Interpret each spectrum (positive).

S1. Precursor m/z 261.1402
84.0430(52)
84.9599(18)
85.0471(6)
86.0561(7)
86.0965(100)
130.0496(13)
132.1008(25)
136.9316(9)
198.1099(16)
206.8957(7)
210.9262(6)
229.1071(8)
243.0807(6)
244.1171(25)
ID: Not annotated. Observed at 356 s.

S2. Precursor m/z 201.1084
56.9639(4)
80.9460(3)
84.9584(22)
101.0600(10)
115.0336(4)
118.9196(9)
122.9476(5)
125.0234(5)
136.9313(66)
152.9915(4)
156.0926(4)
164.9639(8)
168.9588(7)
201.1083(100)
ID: Likely inorganic or metal-containing ion. This scan alone may not settle the call. (p = 0.78). Observed at 396 s.

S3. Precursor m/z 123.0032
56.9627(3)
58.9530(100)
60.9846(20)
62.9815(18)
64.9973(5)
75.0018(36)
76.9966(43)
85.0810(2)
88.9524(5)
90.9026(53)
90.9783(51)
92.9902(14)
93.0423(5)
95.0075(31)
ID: Neutral losses: CO to 95.0075, C2H4O2 to 62.9815. Observed at 399 s.

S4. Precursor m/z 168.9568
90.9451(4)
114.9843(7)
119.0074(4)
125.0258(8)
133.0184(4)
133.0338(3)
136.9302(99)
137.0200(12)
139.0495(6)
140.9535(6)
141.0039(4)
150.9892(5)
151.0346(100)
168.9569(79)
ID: Likely inorganic or metal-containing ion. This scan alone may not settle the call. (p = 0.78). Observed at 398 s.

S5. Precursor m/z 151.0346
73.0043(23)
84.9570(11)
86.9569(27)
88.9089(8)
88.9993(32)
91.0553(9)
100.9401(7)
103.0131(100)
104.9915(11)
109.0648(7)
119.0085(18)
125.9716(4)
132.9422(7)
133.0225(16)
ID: Neutral losses: CH4O to 119.0085. Observed at 386 s.

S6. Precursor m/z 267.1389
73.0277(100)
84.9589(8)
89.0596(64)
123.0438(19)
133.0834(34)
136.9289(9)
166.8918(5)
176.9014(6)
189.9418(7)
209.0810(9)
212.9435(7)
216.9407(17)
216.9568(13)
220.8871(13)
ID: Unknown. Observed at 394 s.

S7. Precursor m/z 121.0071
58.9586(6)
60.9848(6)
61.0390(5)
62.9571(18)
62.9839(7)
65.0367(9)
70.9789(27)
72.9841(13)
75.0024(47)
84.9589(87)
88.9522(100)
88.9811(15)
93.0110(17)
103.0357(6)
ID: Likely inorganic or metal-containing ion. This scan alone may not settle the call. (p = 0.78). Observed at 382 s.

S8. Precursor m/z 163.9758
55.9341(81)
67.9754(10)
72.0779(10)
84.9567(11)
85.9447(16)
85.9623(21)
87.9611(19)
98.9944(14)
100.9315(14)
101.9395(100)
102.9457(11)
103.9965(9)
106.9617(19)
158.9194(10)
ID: Likely inorganic or metal-containing ion. (p = 0.80). Observed at 360 s.

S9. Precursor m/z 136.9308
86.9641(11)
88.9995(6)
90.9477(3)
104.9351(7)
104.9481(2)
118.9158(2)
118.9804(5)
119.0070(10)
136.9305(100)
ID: Likely inorganic or metal-containing ion. This scan alone may not settle the call. (p = 0.76). Observed at 375 s.

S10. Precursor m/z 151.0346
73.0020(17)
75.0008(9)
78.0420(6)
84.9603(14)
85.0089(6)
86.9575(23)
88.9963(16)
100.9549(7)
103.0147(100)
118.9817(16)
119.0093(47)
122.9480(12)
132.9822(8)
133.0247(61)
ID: Neutral losses: H2O to 133.0247, CH4O to 119.0093. Observed at 354 s.

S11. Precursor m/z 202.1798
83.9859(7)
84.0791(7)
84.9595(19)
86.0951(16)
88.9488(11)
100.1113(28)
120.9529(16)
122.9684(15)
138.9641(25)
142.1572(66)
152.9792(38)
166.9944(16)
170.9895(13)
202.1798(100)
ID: Composition C11H24NO2+; not identified further. This scan alone may not settle the call. Much of the strong signal is not assigned to this ion. Observed at 375 s.

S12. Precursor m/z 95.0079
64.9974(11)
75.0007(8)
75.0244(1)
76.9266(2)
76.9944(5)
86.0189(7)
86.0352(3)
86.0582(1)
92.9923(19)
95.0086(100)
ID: Neutral losses: HF to 75.0007, CH2O to 64.9974. Observed at 383 s.

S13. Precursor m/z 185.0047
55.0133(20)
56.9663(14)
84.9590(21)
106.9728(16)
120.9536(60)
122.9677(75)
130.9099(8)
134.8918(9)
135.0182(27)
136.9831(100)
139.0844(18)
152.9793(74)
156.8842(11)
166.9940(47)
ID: Likely inorganic or metal-containing ion. (p = 0.80). Observed at 387 s.

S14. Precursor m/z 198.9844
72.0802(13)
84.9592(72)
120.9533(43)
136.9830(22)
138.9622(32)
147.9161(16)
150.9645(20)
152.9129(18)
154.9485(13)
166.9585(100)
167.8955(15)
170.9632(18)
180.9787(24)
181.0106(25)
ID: Likely inorganic or metal-containing ion. (p = 0.65). Observed at 358 s.

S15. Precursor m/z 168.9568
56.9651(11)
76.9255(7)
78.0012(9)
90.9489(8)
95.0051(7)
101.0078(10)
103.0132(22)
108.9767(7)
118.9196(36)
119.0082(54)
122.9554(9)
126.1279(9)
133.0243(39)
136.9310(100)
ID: Likely inorganic or metal-containing ion. (p = 0.80). Observed at 366 s.

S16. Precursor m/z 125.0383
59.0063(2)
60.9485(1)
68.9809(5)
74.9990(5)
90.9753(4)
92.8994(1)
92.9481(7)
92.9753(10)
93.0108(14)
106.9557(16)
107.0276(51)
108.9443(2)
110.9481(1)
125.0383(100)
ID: Reads as aluminium adduct ion (AlC2H10O4+). (p = 0.79). Observed at 379 s.

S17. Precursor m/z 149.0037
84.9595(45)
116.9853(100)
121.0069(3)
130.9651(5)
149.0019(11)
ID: Likely inorganic or metal-containing ion. (p = 0.80). Observed at 397 s.

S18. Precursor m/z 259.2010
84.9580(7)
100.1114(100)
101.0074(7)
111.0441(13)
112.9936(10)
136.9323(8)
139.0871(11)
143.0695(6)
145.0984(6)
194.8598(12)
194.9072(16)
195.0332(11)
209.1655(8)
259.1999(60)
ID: Tentative composition C13H27N2O3+. Likely class: Carboxylic acids and derivatives. (p = 0.59). Observed at 370 s.
Candidates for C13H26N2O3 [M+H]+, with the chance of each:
- CNC(CC(C)C)C(=O)NC(CC(C)C)C(=O)O: 6%
- methyl 6-(6-aminohexylamino)-6-oxohexanoate, COC(=O)CCCCC(=O)NCCCCCCN: 4%
- none of these: 90%
Annotated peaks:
- 100.1114 C6H14N+
- 111.0441 C6H7O2+
- 143.0695 C7H11O3+
- 259.1999 C13H27N2O3+ precursor

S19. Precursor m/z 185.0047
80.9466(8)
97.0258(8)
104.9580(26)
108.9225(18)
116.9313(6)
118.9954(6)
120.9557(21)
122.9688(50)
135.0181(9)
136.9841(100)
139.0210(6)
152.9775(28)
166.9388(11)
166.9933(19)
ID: Likely inorganic or metal-containing ion. (p = 0.80). Observed at 356 s.

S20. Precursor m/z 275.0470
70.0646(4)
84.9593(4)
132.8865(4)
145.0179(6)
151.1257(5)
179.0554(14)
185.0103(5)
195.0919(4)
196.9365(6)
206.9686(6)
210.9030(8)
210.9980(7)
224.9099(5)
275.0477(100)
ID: Tentative composition C13H11N2O3S+. Observed at 379 s.

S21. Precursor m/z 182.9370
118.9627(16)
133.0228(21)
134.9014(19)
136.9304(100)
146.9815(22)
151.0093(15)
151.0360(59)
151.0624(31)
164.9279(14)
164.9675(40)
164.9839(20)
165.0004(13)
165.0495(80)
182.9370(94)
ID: Tentative composition C5H2ClNaO2P+. Observed at 393 s.

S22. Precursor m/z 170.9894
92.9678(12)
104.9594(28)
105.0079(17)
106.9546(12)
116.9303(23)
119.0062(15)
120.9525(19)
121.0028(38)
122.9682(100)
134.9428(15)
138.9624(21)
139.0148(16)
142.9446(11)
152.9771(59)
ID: Likely inorganic or metal-containing ion. (p = 0.80). Observed at 359 s.

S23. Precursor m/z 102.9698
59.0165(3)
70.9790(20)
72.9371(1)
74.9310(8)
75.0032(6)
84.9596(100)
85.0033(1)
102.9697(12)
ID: Likely inorganic or metal-containing ion. (p = 0.80). Observed at 389 s.

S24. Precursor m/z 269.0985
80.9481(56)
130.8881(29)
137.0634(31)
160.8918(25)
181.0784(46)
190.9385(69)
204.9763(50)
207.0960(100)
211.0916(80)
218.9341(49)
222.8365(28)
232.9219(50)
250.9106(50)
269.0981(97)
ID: Tentative composition C11H18NaO6+. This scan alone may not settle the call. Much of the strong signal is not assigned to this ion. Observed at 368 s.

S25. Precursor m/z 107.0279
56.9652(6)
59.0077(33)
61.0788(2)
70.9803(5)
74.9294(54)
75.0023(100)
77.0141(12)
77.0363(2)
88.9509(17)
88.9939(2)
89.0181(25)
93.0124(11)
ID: Neutral losses: H2O to 89.0181, CH4O to 75.0023. Observed at 374 s.

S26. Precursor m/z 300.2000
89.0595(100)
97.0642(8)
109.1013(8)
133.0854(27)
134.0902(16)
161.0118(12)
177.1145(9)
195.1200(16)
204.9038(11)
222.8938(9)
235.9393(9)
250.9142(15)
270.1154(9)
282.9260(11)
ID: Tentatively Hexaethylene glycol, OCCOCCOCCOCCOCCOCCO (C12H26O7, [M+NH4]+). (p = 0.58). Observed at 382 s.
Candidates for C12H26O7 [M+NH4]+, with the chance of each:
- Hexaethylene glycol, OCCOCCOCCOCCOCCOCCO: 58%
- none of these: 42%
Annotated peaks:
- 89.0595 C4H9O2+
- 97.0642 C6H9O+
- 109.1013 C8H13+
- 133.0854 C6H13O3+

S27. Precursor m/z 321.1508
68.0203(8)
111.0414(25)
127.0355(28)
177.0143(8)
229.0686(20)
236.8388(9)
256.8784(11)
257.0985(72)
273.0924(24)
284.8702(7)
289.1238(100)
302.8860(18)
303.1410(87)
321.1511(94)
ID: Neutral losses: H2O to 303.1410, CH4O to 289.1238. Observed at 373 s.

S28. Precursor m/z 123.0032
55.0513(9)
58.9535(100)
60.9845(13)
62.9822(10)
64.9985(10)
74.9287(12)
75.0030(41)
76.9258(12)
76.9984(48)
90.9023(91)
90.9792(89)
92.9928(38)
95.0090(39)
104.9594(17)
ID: Likely inorganic or metal-containing ion. This scan alone may not settle the call. (p = 0.76). Observed at 367 s.

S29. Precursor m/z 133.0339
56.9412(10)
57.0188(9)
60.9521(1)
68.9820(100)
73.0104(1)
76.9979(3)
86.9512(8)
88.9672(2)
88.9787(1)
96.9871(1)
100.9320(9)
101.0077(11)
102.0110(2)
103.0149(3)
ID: Reads as magnesium adduct ion (MgC3H9O4+). (p = 0.74). Observed at 354 s.

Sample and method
Organism or sample type: Mus musculus
MS platform: 6545 Q-TOF LC/MS
Run details: material: bronchoalveolar lavage fluid; health: ARDS (acute respiratory distress syndrome); extract: chloroform-methanol-water (1:3:1); latitude and longitude as deposited: 40.00 N, 83.02 W; treatment: IL-4 engineered extracellular vesicles
Dataset: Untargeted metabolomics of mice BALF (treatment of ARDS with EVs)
